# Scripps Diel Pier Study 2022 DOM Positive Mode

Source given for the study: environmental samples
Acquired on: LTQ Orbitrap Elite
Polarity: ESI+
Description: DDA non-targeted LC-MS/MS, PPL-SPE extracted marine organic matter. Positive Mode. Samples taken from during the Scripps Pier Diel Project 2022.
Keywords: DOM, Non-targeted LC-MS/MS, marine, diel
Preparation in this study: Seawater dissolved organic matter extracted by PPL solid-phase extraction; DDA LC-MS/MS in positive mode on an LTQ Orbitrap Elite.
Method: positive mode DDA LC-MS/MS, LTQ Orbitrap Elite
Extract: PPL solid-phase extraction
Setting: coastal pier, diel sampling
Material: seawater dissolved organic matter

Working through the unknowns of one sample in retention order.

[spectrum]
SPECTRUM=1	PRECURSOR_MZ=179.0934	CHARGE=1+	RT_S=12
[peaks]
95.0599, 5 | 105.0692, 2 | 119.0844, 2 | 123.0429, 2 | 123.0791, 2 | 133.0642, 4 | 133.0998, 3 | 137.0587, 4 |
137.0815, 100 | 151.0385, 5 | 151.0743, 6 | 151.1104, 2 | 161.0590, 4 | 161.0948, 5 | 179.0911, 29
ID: Precursor loses C2H2O to 137.0815. By mass alone: 137.0815 C6H9N4+.

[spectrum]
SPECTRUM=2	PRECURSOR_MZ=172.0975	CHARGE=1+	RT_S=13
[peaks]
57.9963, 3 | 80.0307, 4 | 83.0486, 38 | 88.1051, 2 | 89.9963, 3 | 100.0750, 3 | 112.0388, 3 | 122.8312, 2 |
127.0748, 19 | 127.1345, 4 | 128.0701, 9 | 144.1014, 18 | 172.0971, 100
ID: Precursor loses CO to 144.1014, CH3NO to 127.0748. By mass alone: 144.1014 C7H14NO2+, 128.0701 C6H10NO2+, 127.0748 C7H11O2+, 112.0388 C5H6NO2+, 100.0750 C5H10NO+, 83.0486 C5H7O+.

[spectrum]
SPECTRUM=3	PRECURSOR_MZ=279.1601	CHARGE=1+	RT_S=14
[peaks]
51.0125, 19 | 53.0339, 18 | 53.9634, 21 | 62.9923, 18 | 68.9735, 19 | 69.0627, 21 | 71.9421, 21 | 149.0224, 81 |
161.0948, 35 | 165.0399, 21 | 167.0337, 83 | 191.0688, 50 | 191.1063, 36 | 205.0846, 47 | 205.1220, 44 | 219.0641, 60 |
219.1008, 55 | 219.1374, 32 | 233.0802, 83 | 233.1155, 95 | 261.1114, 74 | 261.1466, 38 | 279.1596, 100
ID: Precursor loses C2H4O2 to 219.1374. By mass alone: 149.0224 C8H5O3+. Commonly read as 149.0224 (phthalate), though other structures fit.

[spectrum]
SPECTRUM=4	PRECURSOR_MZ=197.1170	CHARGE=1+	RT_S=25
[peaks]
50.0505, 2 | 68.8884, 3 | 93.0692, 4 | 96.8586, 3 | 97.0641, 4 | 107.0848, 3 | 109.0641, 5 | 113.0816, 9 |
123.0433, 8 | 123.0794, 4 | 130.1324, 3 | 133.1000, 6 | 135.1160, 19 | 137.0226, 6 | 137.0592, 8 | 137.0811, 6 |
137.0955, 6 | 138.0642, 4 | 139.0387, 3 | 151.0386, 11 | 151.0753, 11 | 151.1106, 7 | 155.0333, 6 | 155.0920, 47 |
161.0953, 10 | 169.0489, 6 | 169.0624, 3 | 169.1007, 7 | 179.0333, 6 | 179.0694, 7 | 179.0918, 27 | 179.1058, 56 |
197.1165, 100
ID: [M+H]+ of C11H16O3, probably Loliolide, CC1(C)CC(O)CC2(C)OC(=O)C=C12.

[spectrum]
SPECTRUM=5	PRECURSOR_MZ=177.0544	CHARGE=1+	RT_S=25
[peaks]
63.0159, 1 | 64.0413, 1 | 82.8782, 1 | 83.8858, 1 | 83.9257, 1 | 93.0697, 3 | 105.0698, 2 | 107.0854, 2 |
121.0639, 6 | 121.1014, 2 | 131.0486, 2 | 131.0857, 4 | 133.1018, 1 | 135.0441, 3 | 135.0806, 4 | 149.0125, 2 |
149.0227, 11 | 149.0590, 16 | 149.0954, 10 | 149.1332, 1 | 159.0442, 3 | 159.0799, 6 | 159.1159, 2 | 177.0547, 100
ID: Tentatively Monoethyl phthalate, CCOC(=O)c1ccccc1C(=O)O (C10H10O4, [M+H-H2O]+). This scan alone may not settle the call. Estimated probability 0.60.
Fragment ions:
  93.0697 C7H9+
  105.0698 C8H9+
  121.0639 C8H9O+
  131.0486 C9H7O+
  135.0441 C8H7O2+
  149.0227 C8H5O3+
  149.0590 C9H9O2+
  159.0442 C10H7O2+
  177.0547 C10H9O3+ precursor
Structure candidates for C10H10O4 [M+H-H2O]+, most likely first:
  Monoethyl phthalate, CCOC(=O)c1ccccc1C(=O)O 0.60
  not listed 0.40

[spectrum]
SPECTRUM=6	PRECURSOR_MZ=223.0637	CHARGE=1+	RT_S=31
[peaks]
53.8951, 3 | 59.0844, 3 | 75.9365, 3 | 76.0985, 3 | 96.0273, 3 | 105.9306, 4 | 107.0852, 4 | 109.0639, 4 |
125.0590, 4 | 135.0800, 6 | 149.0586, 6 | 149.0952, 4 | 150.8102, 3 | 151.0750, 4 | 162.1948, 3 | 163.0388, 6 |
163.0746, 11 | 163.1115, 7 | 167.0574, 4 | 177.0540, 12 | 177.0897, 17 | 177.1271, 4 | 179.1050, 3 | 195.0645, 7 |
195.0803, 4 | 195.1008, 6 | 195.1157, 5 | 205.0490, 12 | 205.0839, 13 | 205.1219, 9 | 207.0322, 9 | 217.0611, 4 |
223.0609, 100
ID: Likely calcium adduct ion: CaC10H15O3+. Estimated probability 0.66.

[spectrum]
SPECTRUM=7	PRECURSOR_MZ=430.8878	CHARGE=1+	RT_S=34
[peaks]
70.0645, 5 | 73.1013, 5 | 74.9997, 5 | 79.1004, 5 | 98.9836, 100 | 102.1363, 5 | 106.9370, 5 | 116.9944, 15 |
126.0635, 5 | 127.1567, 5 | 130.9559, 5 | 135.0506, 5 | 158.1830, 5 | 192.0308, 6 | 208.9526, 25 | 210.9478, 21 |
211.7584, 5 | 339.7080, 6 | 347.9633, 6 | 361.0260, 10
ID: Reads as inorganic or metal-containing ion. Estimated probability 0.80.

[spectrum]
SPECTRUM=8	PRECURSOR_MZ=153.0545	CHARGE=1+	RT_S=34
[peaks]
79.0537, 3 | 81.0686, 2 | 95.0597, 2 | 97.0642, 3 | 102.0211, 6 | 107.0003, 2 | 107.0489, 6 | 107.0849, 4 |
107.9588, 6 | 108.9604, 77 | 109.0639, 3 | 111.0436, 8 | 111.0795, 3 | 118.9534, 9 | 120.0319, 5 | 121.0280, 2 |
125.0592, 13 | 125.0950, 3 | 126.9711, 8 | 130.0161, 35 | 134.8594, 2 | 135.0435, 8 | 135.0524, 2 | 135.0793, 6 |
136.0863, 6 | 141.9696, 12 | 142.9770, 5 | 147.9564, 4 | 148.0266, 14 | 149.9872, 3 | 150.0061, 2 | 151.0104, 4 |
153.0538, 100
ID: Ion C8H9O3+, likely [M+H]+ of C8H8O3; structure open.

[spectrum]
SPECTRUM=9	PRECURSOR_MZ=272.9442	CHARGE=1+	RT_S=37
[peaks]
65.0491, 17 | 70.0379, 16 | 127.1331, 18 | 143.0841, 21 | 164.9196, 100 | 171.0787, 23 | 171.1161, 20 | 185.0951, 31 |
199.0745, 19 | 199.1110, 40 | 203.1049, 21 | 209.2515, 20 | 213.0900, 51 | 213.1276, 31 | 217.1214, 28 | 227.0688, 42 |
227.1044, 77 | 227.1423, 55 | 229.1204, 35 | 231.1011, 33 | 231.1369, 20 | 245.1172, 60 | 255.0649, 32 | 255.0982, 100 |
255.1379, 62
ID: Reads as inorganic or metal-containing ion. This scan alone may not settle the call. Estimated probability 0.78.

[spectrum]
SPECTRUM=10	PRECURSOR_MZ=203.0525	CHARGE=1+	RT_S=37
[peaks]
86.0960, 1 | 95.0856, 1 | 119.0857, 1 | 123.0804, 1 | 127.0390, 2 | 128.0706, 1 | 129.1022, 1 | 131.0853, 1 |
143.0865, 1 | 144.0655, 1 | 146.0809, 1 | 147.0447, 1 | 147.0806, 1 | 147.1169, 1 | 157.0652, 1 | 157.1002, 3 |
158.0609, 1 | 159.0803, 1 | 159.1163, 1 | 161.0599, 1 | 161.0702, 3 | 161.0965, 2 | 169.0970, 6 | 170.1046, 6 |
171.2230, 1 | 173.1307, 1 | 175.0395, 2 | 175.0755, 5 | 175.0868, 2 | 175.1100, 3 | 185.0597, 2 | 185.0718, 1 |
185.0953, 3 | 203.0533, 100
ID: By mass alone: 131.0853 C10H11+.

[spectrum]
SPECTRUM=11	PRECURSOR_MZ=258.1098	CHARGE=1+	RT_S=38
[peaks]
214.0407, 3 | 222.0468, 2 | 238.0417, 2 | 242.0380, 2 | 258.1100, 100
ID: Ion formula probably C8H21NO6P+. This scan alone may not settle the call.

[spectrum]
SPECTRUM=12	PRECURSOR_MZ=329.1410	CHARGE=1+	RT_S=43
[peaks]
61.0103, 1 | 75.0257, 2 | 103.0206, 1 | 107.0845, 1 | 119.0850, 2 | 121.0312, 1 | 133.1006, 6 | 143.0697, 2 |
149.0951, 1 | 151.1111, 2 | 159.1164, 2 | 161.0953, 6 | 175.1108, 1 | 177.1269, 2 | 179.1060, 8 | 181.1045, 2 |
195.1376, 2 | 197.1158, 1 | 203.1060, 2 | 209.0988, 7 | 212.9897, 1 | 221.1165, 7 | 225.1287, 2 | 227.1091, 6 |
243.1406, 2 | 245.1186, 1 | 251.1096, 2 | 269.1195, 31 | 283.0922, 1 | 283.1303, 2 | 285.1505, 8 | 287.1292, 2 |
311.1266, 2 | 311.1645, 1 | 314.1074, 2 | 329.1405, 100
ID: Candidate ion formulas, none certain: C16H25O5S+ (score 0.84, explains 87%). The first would be C16H24O5S as [M+H]+. Under C16H25O5S+: assigned ions: 287.1292 C14H23O4S+, 285.1505 C15H25O3S+, 269.1195 C14H21O3S+, 251.1096 C14H19O2S+, 243.1406 C13H23O2S+, 227.1091 C12H19O2S+, 221.1165 C13H17O3+, 209.0988 C12H17OS+, 203.1060 C13H15O2+, 195.1376 C12H19O2+, 181.1045 C11H17S+, 179.1060 C11H15O2+, 177.1269 C12H17O+, 161.0953 C11H13O+, 159.1164 C12H15+, 151.1111 C10H15O+, 143.0697 C7H11O3+, 133.1006 C10H13+, 121.0312 C4H9O2S+, 119.0850 C9H11+, 103.0206 C4H7OS+, 75.0257 C3H7S+, 61.0103 C2H5S+. Precursor loses CO2 to 285.1505, C2H4O2 to 269.1195.

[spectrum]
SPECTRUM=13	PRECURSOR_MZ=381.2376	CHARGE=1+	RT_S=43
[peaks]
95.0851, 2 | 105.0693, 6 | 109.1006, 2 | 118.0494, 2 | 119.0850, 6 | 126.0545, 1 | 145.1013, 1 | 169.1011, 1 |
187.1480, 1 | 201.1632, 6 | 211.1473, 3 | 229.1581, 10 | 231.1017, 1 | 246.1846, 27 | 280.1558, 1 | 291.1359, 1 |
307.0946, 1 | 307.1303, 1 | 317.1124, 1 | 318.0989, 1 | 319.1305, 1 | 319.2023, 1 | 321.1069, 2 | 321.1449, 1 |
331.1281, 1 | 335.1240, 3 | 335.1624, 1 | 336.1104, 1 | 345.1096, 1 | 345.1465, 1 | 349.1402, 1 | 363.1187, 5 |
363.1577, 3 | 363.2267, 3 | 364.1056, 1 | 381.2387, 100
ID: Candidate ion formulas, none certain: C20H33N2O5+ (score 0.83, explains 59%). The first would be C20H32N2O5 as [M+H]+. Under C20H33N2O5+: main product ions: 363.2267 C20H31N2O4+, 246.1846 C16H24NO+, 229.1581 C16H21O+, 201.1632 C15H21+, 169.1011 C13H13+, 145.1013 C11H13+, 119.0850 C9H11+, 118.0494 C4H8NO3+, 109.1006 C8H13+, 105.0693 C8H9+, 95.0851 C7H11+. Precursor loses H2O to 363.2267.

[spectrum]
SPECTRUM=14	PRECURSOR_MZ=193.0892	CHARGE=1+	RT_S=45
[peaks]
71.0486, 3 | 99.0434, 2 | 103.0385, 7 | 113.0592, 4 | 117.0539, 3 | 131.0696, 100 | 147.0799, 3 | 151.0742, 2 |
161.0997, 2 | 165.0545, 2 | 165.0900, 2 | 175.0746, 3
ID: Ion C8H17O3S+, likely [M]+ of C8H17O3S; structure open. Estimated probability 0.83.
Fragment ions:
  103.0385 C4H7O3+
  113.0592 C6H9O2+
  131.0696 C6H11O3+
Structure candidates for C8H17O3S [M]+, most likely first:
  COC(=O)CC(O)CC[S+](C)C (in silico) 0.19
  not listed 0.81

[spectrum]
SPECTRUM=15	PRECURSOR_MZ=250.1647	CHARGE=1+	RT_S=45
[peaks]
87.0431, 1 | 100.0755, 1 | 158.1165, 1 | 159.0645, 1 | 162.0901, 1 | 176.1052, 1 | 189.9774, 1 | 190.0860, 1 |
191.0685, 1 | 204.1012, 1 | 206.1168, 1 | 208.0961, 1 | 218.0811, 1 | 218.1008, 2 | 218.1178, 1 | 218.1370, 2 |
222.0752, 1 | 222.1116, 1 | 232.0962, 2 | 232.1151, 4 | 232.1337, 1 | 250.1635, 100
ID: Ion formula probably C11H24NO5+. This spectrum alone may not be enough to confirm it.
